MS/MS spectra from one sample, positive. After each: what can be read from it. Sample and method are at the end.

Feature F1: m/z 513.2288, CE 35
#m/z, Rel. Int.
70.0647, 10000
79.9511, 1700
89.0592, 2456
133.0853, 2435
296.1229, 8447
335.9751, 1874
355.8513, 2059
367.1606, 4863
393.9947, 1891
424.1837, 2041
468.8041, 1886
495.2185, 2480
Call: Best ion formula, uncertain: C21H33N6O9+. Estimated probability 0.53. RT 9.4 min.
Assigned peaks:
495.2185 = C21H31N6O8+
424.1837 = C21H24N6O4+•
367.1606 = C18H25NO7+•
296.1229 = C13H18N3O5+
133.0853 = C6H13O3+
89.0592 = C4H9O2+
70.0647 = C4H8N+

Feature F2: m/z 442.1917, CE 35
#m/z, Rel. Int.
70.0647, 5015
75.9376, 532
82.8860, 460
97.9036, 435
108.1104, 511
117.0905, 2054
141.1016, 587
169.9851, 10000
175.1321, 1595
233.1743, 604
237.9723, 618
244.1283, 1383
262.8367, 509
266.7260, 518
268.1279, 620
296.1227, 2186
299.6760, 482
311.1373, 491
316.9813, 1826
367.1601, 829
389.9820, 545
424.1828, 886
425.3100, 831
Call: Likely formula C18H27N5O8 ([M+H]+, ion C18H28N5O8+). A better scan would help confirm this. Estimated probability 0.71. The spectrum may be mixed. RT 9.4 min.
Assigned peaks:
367.1601 = C16H23N4O6+
296.1227 = C13H18N3O5+
268.1279 = C12H18N3O4+
244.1283 = C10H18N3O4+
175.1321 = C9H19O3+
141.1016 = C7H13N2O+
117.0905 = C6H13O2+
70.0647 = C4H8N+

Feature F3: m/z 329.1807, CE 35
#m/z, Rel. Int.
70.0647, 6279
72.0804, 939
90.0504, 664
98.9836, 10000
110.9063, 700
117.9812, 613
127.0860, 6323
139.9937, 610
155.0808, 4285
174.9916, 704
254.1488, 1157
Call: Likely formula C14H24N4O5 ([M+H]+, ion C14H25N4O5+). Likely class: Polypeptides. Estimated probability 0.99. RT 9.4 min.
Assigned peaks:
254.1488 = C12H20N3O3+
155.0808 = C7H11N2O2+
127.0860 = C6H11N2O+
72.0804 = C4H10N+
70.0647 = C4H8N+
Chance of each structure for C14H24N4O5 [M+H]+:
CC(C)C(NC(=O)C1CCCN1C(=O)CN)C(=O)NCC(=O)O (in silico): 0.19
other: 0.81

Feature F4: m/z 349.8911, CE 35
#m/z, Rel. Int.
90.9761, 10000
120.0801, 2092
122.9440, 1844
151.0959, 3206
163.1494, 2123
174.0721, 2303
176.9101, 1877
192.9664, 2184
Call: Likely inorganic or metal-containing ion. A better scan would help confirm this. Estimated probability 0.78. RT 9.3 min.

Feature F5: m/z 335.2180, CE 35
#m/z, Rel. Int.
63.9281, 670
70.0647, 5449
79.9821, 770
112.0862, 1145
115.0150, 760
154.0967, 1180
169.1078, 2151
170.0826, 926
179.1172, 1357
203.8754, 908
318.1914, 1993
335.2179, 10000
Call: Best ion formula, uncertain: C16H27N6O2+. Estimated probability 0.51. RT 9.4 min.
Assigned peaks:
335.2179 = C16H27N6O2+ (precursor)
318.1914 = C16H24N5O2+
179.1172 = C10H15N2O+
170.0826 = C11H10N2+•
169.1078 = C7H13N4O+
154.0967 = C7H12N3O+
112.0862 = C5H10N3+
70.0647 = C4H8N+
Chance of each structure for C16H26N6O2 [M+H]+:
NC(N)=NCCCC(N)C(=O)NCC(=O)NCCc1ccccc1 (in silico): 0.14
other: 0.86

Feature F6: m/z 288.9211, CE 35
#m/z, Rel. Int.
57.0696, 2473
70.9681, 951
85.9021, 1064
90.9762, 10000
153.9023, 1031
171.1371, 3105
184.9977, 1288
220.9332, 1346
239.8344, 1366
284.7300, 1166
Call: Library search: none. No formula scored well. RT 9.3 min.

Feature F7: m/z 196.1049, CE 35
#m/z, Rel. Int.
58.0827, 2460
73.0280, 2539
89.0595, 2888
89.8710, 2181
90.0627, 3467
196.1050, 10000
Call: The ion is C7H15N3NaO2+. This ion alone may not settle the call. RT 9.4 min.

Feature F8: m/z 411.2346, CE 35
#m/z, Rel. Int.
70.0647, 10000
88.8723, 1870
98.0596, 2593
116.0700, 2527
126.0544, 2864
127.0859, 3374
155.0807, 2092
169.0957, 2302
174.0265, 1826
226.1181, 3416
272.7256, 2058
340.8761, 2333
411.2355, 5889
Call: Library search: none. No formula scored well. RT 9.3 min.

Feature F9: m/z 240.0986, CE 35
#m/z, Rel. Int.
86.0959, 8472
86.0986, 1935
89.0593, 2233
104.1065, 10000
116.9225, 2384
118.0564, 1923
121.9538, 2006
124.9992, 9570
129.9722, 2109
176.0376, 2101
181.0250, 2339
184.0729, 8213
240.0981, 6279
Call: The ion is C8H19NO5P+. Estimated probability 0.95. RT 9.3 min.
Assigned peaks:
240.0981 = C8H19NO5P+ (precursor)
184.0729 = C5H15NO4P+
181.0250 = C5H10O5P+
124.9992 = C2H6O4P+
104.1065 = C5H14NO+
89.0593 = C4H9O2+
86.0959 = C5H12N+
Chance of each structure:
Glycero-3-phosphocholine, C[N+](C)(C)CCOP(=O)([O-])OCC(O)CO as [M+H-H2O]+: 0.30
C[N+](C)(C)CCOP(=O)(O)OCCC=O as [M]+: 0.17
C[N+](C)(C)CCOP(=O)(O)OCC1CO1 as [M+H]+: 0.03
other: 0.50

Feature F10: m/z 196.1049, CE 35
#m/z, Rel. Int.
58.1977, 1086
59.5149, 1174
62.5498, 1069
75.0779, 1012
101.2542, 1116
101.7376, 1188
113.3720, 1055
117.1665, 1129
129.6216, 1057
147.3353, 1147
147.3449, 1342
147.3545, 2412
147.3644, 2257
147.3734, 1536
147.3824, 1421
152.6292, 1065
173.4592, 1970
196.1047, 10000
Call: The ion is C7H15N3NaO2+. This ion alone may not settle the call. Some main peaks are unassigned, so the spectrum may be mixed. RT 9.3 min.

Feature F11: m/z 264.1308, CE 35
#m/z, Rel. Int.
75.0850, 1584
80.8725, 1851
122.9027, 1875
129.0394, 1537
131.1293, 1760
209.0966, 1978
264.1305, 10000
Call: The ion is C11H19N3NaO3+. This ion alone may not settle the call. RT 9.3 min.

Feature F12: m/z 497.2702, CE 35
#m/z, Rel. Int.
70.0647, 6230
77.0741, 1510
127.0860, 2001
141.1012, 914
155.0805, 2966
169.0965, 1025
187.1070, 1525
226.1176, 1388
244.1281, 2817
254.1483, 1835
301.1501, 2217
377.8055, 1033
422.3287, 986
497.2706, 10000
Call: Likely formula C22H36N6O7 ([M+H]+, ion C22H37N6O7+). Likely class: Polypeptides. Estimated probability 0.77. RT 9.3 min.
Assigned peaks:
497.2706 = C22H37N6O7+ (precursor)
301.1501 = C14H23NO6+•
254.1483 = C12H20N3O3+
244.1281 = C10H18N3O4+
226.1176 = C10H16N3O3+
187.1070 = C8H15N2O3+
169.0965 = C8H13N2O2+
155.0805 = C7H11N2O2+
141.1012 = C7H13N2O+
127.0860 = C6H11N2O+
70.0647 = C4H8N+

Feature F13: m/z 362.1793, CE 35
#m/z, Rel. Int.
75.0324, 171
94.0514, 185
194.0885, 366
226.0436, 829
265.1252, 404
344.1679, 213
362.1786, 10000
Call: Best ion formula, uncertain: C15H25N5NaO4+. A better scan would help confirm this. Estimated probability 0.72. RT 9.3 min.
Assigned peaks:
362.1786 = C15H25N5NaO4+ (precursor)
344.1679 = C15H23N5NaO3+
265.1252 = C10H18N4NaO3+
194.0885 = C7H13N3NaO2+
94.0514 = C5H6N2+•
Chance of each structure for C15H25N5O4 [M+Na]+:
CC(NC(=O)C1CCCN1)C(=O)N1CCCC1C(=O)NCC(N)=O (in silico): 0.12
other: 0.88

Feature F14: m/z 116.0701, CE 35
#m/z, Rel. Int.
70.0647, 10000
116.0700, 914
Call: Likely Proline, O=C(O)C1CCCN1 (C5H9NO2, [M+H]+). A better scan would help confirm this. Estimated probability 0.76. RT 9.3 min.
Assigned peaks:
116.0700 = C5H10NO2+ (precursor)
70.0647 = C4H8N+ pyrrolinium (proline/pyrrolidine immonium)
Chance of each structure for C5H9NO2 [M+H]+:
Proline, O=C(O)C1CCCN1: 0.76
other: 0.24

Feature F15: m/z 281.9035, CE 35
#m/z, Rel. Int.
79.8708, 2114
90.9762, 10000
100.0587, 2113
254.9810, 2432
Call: Likely inorganic or metal-containing ion. Estimated probability 0.65. RT 9.4 min.

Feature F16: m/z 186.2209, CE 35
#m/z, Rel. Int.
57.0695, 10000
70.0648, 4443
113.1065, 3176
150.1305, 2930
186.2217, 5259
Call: The ion is C12H28N+. RT 9.4 min.

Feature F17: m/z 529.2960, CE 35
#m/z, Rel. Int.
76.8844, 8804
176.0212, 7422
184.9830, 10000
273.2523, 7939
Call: Best ion formula, uncertain: C23H41N6O8+. A better scan would help confirm this. RT 9.4 min.

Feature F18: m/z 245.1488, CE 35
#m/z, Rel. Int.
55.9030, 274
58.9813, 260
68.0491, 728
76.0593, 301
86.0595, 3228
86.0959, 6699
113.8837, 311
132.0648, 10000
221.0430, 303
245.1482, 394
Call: [M+H]+ of C11H20N2O4; probably CC(C)CC(N)C(=O)N1CC(O)CC1C(=O)O or a near isomer. Likely class: Carboxylic acids and derivatives. Estimated probability 0.70. RT 9.4 min.
Assigned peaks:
245.1482 = C11H21N2O4+ (precursor)
132.0648 = C5H10NO3+
86.0959 = C5H12N+
86.0595 = C4H8NO+
68.0491 = C4H6N+
Chance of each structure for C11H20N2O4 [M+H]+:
CC(C)CC(N)C(=O)N1CC(O)CC1C(=O)O: 0.70
isoleucyl-hydroxyproline, CCC(C)C(N)C(=O)N1CC(O)CC1C(=O)O: 0.13
other: 0.17

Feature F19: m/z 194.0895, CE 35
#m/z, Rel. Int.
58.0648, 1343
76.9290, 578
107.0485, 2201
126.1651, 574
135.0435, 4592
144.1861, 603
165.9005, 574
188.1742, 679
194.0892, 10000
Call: Best ion formula, uncertain: C7H13N3NaO2+. RT 9.4 min.

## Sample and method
Sample origin: Homo sapiens
Acquired on: Obitrap ID-X Tribrid
Time: 2-10 days (fresh, pre-placement)
Method: HILIC, positive ESI, metabolomics
Decomposition stage: Fresh
Material: tibial bone
Clinical group: deceased body donor
Study: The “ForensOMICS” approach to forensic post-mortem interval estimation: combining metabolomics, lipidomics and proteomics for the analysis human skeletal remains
